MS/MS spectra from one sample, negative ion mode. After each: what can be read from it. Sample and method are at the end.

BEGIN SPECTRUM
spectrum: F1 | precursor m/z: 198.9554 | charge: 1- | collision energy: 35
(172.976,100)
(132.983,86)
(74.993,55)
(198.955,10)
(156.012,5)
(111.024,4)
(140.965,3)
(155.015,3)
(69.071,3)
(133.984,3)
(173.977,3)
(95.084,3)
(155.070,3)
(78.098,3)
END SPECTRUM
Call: Reads as inorganic or metal-containing ion. Confidence 0.80. Elutes at 12.3 min.

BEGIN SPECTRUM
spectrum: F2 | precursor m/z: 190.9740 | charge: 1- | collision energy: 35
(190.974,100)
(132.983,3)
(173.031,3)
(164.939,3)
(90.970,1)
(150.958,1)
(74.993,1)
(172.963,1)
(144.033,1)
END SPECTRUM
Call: Reads as inorganic or metal-containing ion. Confidence 0.80. Elutes at 12.4 min.

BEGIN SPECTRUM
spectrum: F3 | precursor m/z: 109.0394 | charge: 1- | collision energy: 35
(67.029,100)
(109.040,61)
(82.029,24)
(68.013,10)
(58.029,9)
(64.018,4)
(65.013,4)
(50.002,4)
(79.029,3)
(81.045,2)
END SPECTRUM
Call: Mass differences fit HCN to 82.029, C2H2O to 67.029. Elutes at 12.4 min.

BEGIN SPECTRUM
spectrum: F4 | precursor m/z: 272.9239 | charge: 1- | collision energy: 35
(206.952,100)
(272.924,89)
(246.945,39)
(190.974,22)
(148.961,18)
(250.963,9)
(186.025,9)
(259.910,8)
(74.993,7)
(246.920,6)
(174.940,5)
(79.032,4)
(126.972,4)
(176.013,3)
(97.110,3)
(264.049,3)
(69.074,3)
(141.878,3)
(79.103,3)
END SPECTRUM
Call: Reads as inorganic or metal-containing ion. Confidence 0.80. Elutes at 12.4 min.

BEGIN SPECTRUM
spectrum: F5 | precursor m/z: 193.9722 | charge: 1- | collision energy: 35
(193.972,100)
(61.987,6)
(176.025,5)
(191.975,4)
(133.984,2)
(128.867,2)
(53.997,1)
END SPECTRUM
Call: Reads as inorganic or metal-containing ion. Confidence 0.80. Elutes at 12.4 min.

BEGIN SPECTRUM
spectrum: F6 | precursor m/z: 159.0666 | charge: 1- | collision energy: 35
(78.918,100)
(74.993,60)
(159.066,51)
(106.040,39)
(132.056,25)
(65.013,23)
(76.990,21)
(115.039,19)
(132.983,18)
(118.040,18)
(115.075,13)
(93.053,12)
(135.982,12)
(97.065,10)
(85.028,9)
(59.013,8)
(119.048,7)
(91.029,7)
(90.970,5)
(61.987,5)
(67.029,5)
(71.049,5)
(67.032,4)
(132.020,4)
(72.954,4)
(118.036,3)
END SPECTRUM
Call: Best ion formula, uncertain: C7H11O4-. This scan alone may not settle the call. Much of the strong signal is not assigned to this ion. Elutes at 12.4 min.

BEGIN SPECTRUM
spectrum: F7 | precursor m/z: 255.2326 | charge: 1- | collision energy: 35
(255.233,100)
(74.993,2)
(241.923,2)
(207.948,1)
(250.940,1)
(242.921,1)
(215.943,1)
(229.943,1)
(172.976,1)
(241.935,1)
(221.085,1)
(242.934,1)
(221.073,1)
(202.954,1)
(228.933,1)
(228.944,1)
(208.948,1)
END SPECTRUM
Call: Composition C16H31O2-; not identified further. Elutes at 12.5 min.

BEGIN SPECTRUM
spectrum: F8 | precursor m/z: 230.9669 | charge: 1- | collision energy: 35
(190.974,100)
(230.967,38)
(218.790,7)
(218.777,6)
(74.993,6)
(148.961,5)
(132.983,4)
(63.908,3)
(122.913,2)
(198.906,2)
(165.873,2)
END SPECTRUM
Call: Reads as inorganic or metal-containing ion. Confidence 0.80. Elutes at 12.5 min.

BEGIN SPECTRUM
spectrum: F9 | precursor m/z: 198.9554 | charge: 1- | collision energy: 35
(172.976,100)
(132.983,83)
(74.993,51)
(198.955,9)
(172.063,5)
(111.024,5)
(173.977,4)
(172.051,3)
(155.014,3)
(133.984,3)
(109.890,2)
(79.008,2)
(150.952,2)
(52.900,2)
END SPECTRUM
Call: Reads as inorganic or metal-containing ion. Confidence 0.80. Elutes at 12.5 min.

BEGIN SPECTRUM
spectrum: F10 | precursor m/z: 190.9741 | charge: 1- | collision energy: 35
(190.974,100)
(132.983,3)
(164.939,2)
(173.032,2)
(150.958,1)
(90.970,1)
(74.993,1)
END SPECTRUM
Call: Reads as inorganic or metal-containing ion. Confidence 0.80. Elutes at 12.6 min.

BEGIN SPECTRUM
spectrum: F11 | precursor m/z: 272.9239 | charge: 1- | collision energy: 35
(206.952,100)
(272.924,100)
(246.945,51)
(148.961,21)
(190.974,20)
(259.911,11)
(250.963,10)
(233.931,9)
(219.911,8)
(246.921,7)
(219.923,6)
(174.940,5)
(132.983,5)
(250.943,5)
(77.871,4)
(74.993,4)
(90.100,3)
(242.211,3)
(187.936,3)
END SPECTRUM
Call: Reads as inorganic or metal-containing ion. Confidence 0.80. Elutes at 12.6 min.

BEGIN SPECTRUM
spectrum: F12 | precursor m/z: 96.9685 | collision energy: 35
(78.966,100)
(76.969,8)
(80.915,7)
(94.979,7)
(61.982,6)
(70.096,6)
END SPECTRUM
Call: Reads as inorganic or metal-containing ion. Confidence 0.80. Elutes at 12.6 min.

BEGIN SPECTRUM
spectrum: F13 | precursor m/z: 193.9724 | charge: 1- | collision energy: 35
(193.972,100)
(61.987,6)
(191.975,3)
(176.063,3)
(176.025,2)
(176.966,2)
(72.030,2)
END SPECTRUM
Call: Reads as inorganic or metal-containing ion. This scan alone may not settle the call. Confidence 0.78. Elutes at 12.6 min.

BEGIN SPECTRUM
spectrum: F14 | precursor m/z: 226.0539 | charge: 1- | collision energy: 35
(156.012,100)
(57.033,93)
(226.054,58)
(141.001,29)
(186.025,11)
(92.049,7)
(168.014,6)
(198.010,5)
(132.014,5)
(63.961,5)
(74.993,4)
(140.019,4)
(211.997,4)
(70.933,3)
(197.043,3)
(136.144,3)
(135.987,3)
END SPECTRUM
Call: Composition C10H12NO3S-; not identified further. This scan alone may not settle the call. Elutes at 12.6 min.

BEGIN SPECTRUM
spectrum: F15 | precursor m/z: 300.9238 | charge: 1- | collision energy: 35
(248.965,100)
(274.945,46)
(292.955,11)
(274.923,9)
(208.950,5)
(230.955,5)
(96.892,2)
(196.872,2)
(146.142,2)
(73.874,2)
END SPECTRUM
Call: Reads as inorganic or metal-containing ion. Confidence 0.80. Elutes at 12.6 min.

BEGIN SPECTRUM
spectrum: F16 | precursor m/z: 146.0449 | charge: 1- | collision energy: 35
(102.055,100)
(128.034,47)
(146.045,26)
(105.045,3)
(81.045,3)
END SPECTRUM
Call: Mass differences fit H2O to 128.034, CO2 to 102.055. Elutes at 12.7 min.

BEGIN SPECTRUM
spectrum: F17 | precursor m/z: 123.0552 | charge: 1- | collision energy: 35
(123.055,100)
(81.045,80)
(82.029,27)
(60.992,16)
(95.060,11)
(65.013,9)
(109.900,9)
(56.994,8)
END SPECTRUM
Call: Mass differences fit CO to 95.060, C2H2O to 81.045. Elutes at 12.7 min.

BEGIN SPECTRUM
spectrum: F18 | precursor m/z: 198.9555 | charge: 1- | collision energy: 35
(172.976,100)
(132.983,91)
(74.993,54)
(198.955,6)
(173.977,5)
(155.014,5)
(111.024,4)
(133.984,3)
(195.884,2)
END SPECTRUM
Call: Reads as inorganic or metal-containing ion. Confidence 0.80. Elutes at 12.7 min.

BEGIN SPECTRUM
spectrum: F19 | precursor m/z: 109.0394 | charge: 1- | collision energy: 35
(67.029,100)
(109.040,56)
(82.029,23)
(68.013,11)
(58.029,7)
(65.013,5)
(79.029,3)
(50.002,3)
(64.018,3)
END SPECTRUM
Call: Mass differences fit HCN to 82.029, C2H2O to 67.029. Elutes at 12.7 min.

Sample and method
Instrument: Q Exactive
Method: HILIC negative mode DDA
Dose: 90 nM
Setting: Puget Sound seawater, 8 m depth, summer
Material: marine particulate matter on filter
Treatment: 13C7,15N-labelled homarine
Latitude and longitude as deposited: 48.15 N, 123.01 W
Time: 6 hours
Title: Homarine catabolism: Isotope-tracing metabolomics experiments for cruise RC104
